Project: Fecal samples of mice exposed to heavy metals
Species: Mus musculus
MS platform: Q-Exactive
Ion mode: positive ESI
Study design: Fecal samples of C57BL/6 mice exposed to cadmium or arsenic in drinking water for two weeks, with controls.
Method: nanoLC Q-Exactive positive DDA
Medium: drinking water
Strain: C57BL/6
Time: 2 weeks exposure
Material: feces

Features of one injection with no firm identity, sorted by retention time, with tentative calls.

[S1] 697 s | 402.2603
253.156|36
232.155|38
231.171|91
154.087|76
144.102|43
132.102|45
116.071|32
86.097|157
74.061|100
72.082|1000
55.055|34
Ion C19H36N3O6+, likely [M+H]+ of C19H35N3O6; structure open.
Annotated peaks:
- 231.171 = C11H23N2O3+
- 154.087 = C8H12NO2+
- 144.102 = C7H14NO2+
- 132.102 = C6H14NO2+
- 86.097 = C5H12N+
- 74.061 = C3H8NO+
- 72.082 = C4H10N+
Structure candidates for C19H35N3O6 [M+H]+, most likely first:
- CCC(C)C(NC(=O)C(NC(=O)C(NC(=O)C(C)O)C(C)C)C(C)C)C(=O)O (in silico): 0.08
- CC(C)CC(NC(=O)C(NC(=O)C(NC(=O)C(C)O)C(C)C)C(C)C)C(=O)O (in silico): 0.03
- not listed: 0.89

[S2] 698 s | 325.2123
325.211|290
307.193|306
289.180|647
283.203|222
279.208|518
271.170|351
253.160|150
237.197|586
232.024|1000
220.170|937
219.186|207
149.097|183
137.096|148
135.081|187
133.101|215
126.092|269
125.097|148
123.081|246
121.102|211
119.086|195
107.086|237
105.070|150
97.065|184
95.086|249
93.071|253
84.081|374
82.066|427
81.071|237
Ion formula C17H29N2O4+; adduct and structure open. Likely class: Carboxylic acids and derivatives.
Annotated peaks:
- 325.211 = C17H29N2O4+ (precursor)
- 283.203 = C15H27N2O3+ loss of C2H2O
- 279.208 = C16H27N2O2+ loss of CH2O2
- 237.197 = C14H25N2O+ loss of C3H4O3
- 220.170 = C14H22NO+
- 219.186 = C14H23N2+
- 149.097 = C10H13O+
- 137.096 = C9H13O+
- 135.081 = C9H11O+
- 133.101 = C10H13+
- 126.092 = C7H12NO+
- 125.097 = C8H13O+
- 123.081 = C8H11O+
- 121.102 = C9H13+
- 119.086 = C9H11+
- 107.086 = C8H11+
- 105.070 = C8H9+
- 97.065 = C6H9O+
- 95.086 = C7H11+
- 93.071 = C7H9+
- 84.081 = C5H10N+
- 82.066 = C5H8N+
- 81.071 = C6H9+

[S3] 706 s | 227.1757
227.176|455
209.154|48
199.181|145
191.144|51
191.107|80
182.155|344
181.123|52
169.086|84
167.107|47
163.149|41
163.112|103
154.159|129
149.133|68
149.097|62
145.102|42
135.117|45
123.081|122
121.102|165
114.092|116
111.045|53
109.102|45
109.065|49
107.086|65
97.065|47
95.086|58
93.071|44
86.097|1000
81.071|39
Ion C12H23N2O2+, likely [M+H]+ of C12H22N2O2; structure open. Likely class: Carboxylic acids and derivatives. A better scan would help confirm this.
Annotated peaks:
- 227.176 = C12H23N2O2+ (precursor)
- 199.181 = C11H23N2O+ loss of CO
- 182.155 = C11H20NO+ loss of CH3NO
- 181.123 = C11H17O2+ loss of CH6N2
- 167.107 = C10H15O2+ loss of C2H8N2
- 163.112 = C11H15O+ loss of CH8N2O
- 154.159 = C10H20N+ loss of C2H3NO2
- 149.133 = C11H17+ loss of CH6N2O2
- 149.097 = C10H13O+ loss of C2H10N2O
- 145.102 = C11H13+ loss of CH10N2O2
- 135.117 = C10H15+ loss of C2H8N2O2
- 123.081 = C8H11O+
- 121.102 = C9H13+
- 114.092 = C6H12NO+
- 111.045 = C6H7O2+
- 109.102 = C8H13+
- 109.065 = C7H9O+
- 107.086 = C8H11+
- 97.065 = C6H9O+
- 95.086 = C7H11+
- 93.071 = C7H9+
- 86.097 = C5H12N+
Structure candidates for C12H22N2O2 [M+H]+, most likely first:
- Cyclo(L-leucyl-leucyl), CC(C)CC1NC(=O)C(CC(C)C)NC1=O: 0.38
- Cyclo-(Leu-Ile), CCC(C)C1N=C(O)C(CC(C)C)N=C1O: 0.19
- cyclo(L-isoleucyl-isoleucyl), CCC(C)C1NC(=O)C(C(C)CC)NC1=O: 0.04
- 3,3,6,6-tetraethylpiperazine-2,5-dione, CCC1(CC)NC(=O)C(CC)(CC)NC1=O: 0.03
- not listed: 0.36

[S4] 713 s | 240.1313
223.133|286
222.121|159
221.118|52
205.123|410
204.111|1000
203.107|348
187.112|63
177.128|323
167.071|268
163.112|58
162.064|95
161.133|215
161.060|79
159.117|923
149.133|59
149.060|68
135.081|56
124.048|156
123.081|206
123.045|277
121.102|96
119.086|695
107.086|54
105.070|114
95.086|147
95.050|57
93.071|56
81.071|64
Ion C13H19O4+, likely [M+H]+ of C13H18O4; structure open. What was isolated is the M+1 isotope of that ion.

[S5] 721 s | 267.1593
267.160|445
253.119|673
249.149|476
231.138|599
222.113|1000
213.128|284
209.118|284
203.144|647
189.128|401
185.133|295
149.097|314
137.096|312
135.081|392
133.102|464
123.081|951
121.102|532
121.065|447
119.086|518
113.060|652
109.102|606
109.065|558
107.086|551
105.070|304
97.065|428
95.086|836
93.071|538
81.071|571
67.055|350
Ion formula C15H23O4+; adduct and structure open.
Annotated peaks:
- 267.160 = C15H23O4+ (precursor)
- 249.149 = C15H21O3+ loss of H2O
- 231.138 = C15H19O2+ loss of 2 H2O
- 213.128 = C15H17O+ loss of 3 H2O
- 209.118 = C12H17O3+ loss of C3H6O
- 203.144 = C14H19O+ loss of CH2O2 + H2O
- 189.128 = C13H17O+ loss of C2H6O3
- 185.133 = C14H17+ loss of CH6O4
- 149.097 = C10H13O+
- 137.096 = C9H13O+
- 135.081 = C9H11O+
- 133.102 = C10H13+
- 123.081 = C8H11O+
- 121.102 = C9H13+
- 121.065 = C8H9O+
- 119.086 = C9H11+
- 113.060 = C6H9O2+
- 109.102 = C8H13+
- 109.065 = C7H9O+
- 107.086 = C8H11+
- 105.070 = C8H9+
- 97.065 = C6H9O+
- 95.086 = C7H11+
- 93.071 = C7H9+
- 81.071 = C6H9+
- 67.055 = C5H7+
Structure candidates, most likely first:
- Dihydroartemisinin, CC1CCC2C(C)C(O)OC3OC4(C)CCC1C32OO4 as [M+H-H2O]+: 0.08
- CC1=COC2OC3(C)CCC4C(C)CCC1C24OO3 as [M+H]+: 0.05
- Deoxyartemisinin, CC1CCC2C(C)C(=O)OC3OC4(C)CCC1C32O4 as [M+H]+: 0.04
- not listed: 0.83

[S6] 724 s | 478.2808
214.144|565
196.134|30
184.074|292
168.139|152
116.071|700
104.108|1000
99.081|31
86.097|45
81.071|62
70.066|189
Ion formula probably C26H40NO7+.
Annotated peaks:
- 214.144 = C11H20NO3+
- 184.074 = C9H12O4+•
- 168.139 = C10H18NO+
- 116.071 = C5H10NO2+
- 104.108 = C5H14NO+
- 86.097 = C5H12N+
- 81.071 = C6H9+
- 70.066 = C4H8N+

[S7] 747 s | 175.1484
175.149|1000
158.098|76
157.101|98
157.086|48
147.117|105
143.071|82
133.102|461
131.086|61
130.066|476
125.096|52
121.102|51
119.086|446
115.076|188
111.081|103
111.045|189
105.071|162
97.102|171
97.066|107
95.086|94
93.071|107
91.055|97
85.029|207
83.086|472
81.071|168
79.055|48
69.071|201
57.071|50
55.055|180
Ion formula C13H19+; adduct and structure open.
Annotated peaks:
- 175.149 = C13H19+ (precursor)
- 147.117 = C11H15+ loss of C2H4
- 133.102 = C10H13+ loss of C3H6
- 131.086 = C10H11+ loss of C3H8
- 121.102 = C9H13+ loss of C4H6
- 119.086 = C9H11+ loss of C4H8
- 105.071 = C8H9+ loss of C5H10
- 97.102 = C7H13+ loss of C6H6
- 95.086 = C7H11+ loss of C6H8
- 93.071 = C7H9+ loss of C6H10
- 91.055 = C7H7+ loss of C6H12
- 83.086 = C6H11+ loss of C7H8
- 81.071 = C6H9+ loss of C7H10
- 79.055 = C6H7+ loss of C7H12
- 69.071 = C5H9+
- 57.071 = C4H9+
- 55.055 = C4H7+

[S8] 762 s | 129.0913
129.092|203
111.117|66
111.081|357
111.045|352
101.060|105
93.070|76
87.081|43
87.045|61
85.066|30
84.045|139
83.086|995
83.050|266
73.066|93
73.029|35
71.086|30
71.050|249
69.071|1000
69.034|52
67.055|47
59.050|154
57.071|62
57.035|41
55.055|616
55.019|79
Ion C7H13O2+, likely [M+H]+ of C7H12O2; structure open.
Annotated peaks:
- 129.092 = C7H13O2+ (precursor)
- 111.081 = C7H11O+ loss of H2O
- 101.060 = C5H9O2+ loss of C2H4
- 93.070 = C7H9+ loss of 2 H2O
- 87.081 = C5H11O+ loss of C2H2O
- 87.045 = C4H7O2+ loss of C3H6
- 83.086 = C6H11+ loss of CH2O2
- 83.050 = C5H7O+ loss of C2H6O
- 73.066 = C4H9O+ loss of C3H4O
- 71.050 = C4H7O+ loss of C3H6O
- 69.071 = C5H9+ loss of C2H4O2
- 69.034 = C4H5O+ loss of C3H8O
- 67.055 = C5H7+ loss of C2H6O2
- 59.050 = C3H7O+ loss of C4H6O
- 57.071 = C4H9+ loss of C3H4O2
- 57.035 = C3H5O+ loss of C4H8O
- 55.055 = C4H7+ loss of C3H6O2
- 55.019 = C3H3O+ loss of C4H10O

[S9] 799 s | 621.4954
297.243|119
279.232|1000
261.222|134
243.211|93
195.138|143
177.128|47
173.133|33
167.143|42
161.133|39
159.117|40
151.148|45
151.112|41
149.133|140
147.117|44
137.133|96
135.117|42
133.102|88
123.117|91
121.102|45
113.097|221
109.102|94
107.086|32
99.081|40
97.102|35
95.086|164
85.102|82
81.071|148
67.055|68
Tentative formulas, best first: C34H69O9+ (score 0.80, explains 100%). The first would be C34H68O9 as [M+H]+. Under C34H69O9+: assigned ions: 297.243 C18H33O3+, 279.232 C18H31O2+, 261.222 C18H29O+, 243.211 C18H27+, 195.138 C12H19O2+, 177.128 C12H17O+, 167.143 C11H19O+, 151.148 C11H19+, 151.112 C10H15O+, 149.133 C11H17+, 147.117 C11H15+, 137.133 C10H17+, 135.117 C10H15+, 133.102 C10H13+, 123.117 C9H15+, 121.102 C9H13+, 113.097 C7H13O+, 109.102 C8H13+, 95.086 C7H11+, 85.102 C6H13+, 81.071 C6H9+, 67.055 C5H7+.

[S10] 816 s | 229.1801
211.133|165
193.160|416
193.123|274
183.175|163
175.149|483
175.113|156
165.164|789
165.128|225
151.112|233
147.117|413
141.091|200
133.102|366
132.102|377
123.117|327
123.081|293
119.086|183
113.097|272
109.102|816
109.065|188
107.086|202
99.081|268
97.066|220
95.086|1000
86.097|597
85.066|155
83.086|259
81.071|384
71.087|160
Neutral losses: 2 H2O to 193.160, CH2O2 to 183.175, 3 H2O to 175.149, CH2O2 + H2O to 165.164. Small ions: 165.164 C12H21+, 123.117 C9H15+, 113.097 C7H13O+, 109.102 C8H13+, 99.081 C6H11O+, 97.066 C6H9O+, 95.086 C7H11+, 85.066 C5H9O+, 83.086 C6H11+, 81.071 C6H9+, 71.087 C5H11+.

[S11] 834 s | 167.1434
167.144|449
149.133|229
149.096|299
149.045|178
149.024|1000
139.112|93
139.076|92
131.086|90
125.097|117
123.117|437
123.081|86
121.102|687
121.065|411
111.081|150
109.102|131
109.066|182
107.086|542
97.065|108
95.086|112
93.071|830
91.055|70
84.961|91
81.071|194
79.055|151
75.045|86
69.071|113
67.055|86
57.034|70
Ion formula C11H19O+; adduct and structure open.
Annotated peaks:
- 167.144 = C11H19O+ (precursor)
- 149.133 = C11H17+ loss of H2O
- 139.112 = C9H15O+ loss of C2H4
- 125.097 = C8H13O+ loss of C3H6
- 123.117 = C9H15+ loss of C2H4O
- 123.081 = C8H11O+ loss of C3H8
- 121.102 = C9H13+ loss of C2H6O
- 111.081 = C7H11O+ loss of C4H8
- 109.102 = C8H13+ loss of C3H6O
- 109.066 = C7H9O+ loss of C4H10
- 107.086 = C8H11+ loss of C3H8O
- 97.065 = C6H9O+ loss of C5H10
- 95.086 = C7H11+ loss of C4H8O
- 93.071 = C7H9+ loss of C4H10O
- 91.055 = C7H7+ loss of C4H12O
- 81.071 = C6H9+ loss of C5H10O
- 79.055 = C6H7+ loss of C5H12O
- 69.071 = C5H9+ loss of C6H10O
- 67.055 = C5H7+
- 57.034 = C3H5O+

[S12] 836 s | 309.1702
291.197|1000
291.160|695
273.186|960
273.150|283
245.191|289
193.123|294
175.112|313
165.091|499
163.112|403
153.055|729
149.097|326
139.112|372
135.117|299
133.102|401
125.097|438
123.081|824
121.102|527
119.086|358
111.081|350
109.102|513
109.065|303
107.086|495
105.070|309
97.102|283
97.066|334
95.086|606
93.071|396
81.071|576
Ion formula probably C17H25O5+.
Annotated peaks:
- 291.160 = C17H23O4+ loss of H2O
- 273.150 = C17H21O3+ loss of 2 H2O
- 193.123 = C12H17O2+
- 175.112 = C12H15O+
- 165.091 = C10H13O2+
- 163.112 = C11H15O+
- 153.055 = C8H9O3+
- 149.097 = C10H13O+
- 139.112 = C9H15O+
- 135.117 = C10H15+
- 133.102 = C10H13+
- 125.097 = C8H13O+
- 123.081 = C8H11O+
- 121.102 = C9H13+
- 119.086 = C9H11+
- 111.081 = C7H11O+
- 109.102 = C8H13+
- 109.065 = C7H9O+
- 107.086 = C8H11+
- 105.070 = C8H9+
- 97.102 = C7H13+
- 97.066 = C6H9O+
- 95.086 = C7H11+
- 93.071 = C7H9+
- 81.071 = C6H9+

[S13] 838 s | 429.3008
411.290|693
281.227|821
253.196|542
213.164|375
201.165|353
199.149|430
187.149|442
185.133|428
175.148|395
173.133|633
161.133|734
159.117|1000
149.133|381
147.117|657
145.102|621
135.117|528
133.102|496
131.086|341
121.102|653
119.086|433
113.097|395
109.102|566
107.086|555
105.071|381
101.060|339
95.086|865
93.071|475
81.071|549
Neutral losses: H2O to 411.290. Small ions: 173.133 C13H17+, 161.133 C12H17+, 159.117 C12H15+, 149.133 C11H17+, 147.117 C11H15+, 145.102 C11H13+, 135.117 C10H15+, 133.102 C10H13+, 131.086 C10H11+, 121.102 C9H13+, 119.086 C9H11+, 113.097 C7H13O+, 109.102 C8H13+, 107.086 C8H11+, 105.071 C8H9+, 101.060 C5H9O2+, 95.086 C7H11+, 93.071 C7H9+, 81.071 C6H9+.

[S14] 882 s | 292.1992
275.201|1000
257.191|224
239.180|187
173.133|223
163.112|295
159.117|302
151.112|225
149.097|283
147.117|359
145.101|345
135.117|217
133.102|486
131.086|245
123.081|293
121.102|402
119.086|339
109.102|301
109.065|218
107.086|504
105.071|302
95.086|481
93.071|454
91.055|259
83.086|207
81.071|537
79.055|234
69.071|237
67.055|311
Small ions: 135.117 C10H15+, 123.081 C8H11O+, 121.102 C9H13+, 109.102 C8H13+, 109.065 C7H9O+, 107.086 C8H11+, 95.086 C7H11+, 93.071 C7H9+, 91.055 C7H7+, 83.086 C6H11+, 81.071 C6H9+, 79.055 C6H7+, 69.071 C5H9+, 67.055 C5H7+. Often a marker: 91.055 (benzyl or tropylium); isomers are possible.

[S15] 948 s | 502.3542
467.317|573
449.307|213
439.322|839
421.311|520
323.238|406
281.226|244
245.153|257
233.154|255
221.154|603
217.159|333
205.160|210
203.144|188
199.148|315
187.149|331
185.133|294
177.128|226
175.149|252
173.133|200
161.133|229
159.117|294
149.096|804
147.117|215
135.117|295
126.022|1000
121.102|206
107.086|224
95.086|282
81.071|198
Ion C30H48NO5+, likely [M+NH4]+ of C30H44O5; structure open.
Annotated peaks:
- 467.317 = C30H43O4+ loss of H2O + NH3
- 449.307 = C30H41O3+ loss of 2 H2O + NH3
- 439.322 = C29H43O3+ loss of CH5NO2
- 421.311 = C29H41O2+ loss of CH7NO3
- 323.238 = C23H31O+
- 233.154 = C15H21O2+
- 221.154 = C14H21O2+
- 217.159 = C15H21O+
- 205.160 = C14H21O+
- 203.144 = C14H19O+
- 187.149 = C14H19+
- 185.133 = C14H17+
- 177.128 = C12H17O+
- 175.149 = C13H19+
- 173.133 = C13H17+
- 161.133 = C12H17+
- 159.117 = C12H15+
- 149.096 = C10H13O+
- 147.117 = C11H15+
- 135.117 = C10H15+
- 121.102 = C9H13+
- 107.086 = C8H11+
- 95.086 = C7H11+
- 81.071 = C6H9+
